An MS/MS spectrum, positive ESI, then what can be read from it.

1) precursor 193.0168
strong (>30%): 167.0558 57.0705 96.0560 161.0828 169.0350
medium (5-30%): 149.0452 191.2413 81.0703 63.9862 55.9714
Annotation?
Reads as magnesium adduct ion (MgC8H9O2S+). A better scan would help confirm this. Eluted at 959 s.

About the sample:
Instrument: Q Exactive HF
Preparation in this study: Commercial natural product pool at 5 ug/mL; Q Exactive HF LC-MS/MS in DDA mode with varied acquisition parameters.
Method: DDA, Top 10
Material: commercial natural products pool
Dose: 5 ug/mL
Project: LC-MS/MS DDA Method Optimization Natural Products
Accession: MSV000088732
